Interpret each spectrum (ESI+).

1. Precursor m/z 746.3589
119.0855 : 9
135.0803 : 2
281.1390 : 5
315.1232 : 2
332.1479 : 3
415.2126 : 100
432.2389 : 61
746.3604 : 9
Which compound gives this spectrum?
Small ions: 119.0855 C9H11+. Tentative formulas, best first: C35H56NO16+ (100% of fragment height). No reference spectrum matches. Retention 0.7 min.

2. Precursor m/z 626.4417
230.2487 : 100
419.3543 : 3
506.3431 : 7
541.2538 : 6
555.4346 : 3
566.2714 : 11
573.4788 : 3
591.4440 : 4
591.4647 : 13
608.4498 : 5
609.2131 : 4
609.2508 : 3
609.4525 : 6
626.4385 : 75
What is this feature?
Tentative formulas, best first: C31H65NO9P+ (49% of fragment height). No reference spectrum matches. Retention 1.0 min.

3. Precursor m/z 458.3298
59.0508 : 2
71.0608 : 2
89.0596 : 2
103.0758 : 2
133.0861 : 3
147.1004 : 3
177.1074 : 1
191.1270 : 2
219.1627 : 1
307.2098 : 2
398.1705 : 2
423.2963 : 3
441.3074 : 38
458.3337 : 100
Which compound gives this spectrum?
Small ions: 133.0861 C6H13O3+, 103.0758 C5H11O2+, 89.0596 C4H9O2+, 71.0608 C3H7N2+. No formula scored well. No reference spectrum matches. Retention 0.5 min.

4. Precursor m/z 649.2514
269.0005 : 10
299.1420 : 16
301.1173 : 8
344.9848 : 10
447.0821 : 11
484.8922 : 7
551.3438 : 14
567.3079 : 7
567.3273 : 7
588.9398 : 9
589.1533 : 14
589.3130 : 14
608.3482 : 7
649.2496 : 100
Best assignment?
Best ion formula, uncertain: C33H37N4O10+. A better scan would help confirm this. Retention 0.4 min.

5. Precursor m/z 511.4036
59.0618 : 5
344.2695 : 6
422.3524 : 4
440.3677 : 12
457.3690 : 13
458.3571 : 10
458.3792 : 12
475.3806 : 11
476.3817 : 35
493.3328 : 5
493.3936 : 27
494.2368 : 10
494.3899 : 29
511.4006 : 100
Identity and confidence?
Mass differences fit 2 H2O to 475.3806, 3 H2O to 457.3690. No formula scored well. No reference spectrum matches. Retention 1.2 min.

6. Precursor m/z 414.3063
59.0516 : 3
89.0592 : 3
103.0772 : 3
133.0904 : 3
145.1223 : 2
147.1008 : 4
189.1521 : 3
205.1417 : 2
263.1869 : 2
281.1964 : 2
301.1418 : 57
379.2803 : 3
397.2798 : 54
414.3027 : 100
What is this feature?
Mass differences fit NH3 to 397.2798. Small ions: 89.0592 C4H9O2+. No formula scored well. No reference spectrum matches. Retention 0.5 min.

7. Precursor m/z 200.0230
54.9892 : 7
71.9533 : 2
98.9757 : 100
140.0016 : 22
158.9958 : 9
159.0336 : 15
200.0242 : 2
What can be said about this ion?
Reads as calcium adduct ion (CaC6H10NO4+). Retention 0.1 min.

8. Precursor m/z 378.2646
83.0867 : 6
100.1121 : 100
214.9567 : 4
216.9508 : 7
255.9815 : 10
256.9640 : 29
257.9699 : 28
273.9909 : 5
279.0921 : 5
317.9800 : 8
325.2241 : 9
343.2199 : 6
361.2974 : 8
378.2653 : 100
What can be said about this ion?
Ion C22H36NO4+, likely [M+H]+ of C22H35NO4; structure open. Retention 0.1 min.
Assigned peaks: 378.2653 C22H36NO4+ precursor; 100.1121 C6H14N+

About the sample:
Sample origin: Homo sapiens
Clinical group: fatty liver disease (NAFLD)
Time: 1 month
Material: serum
Treatment: subcutaneous leptin
Method: positive mode QTOF
Title: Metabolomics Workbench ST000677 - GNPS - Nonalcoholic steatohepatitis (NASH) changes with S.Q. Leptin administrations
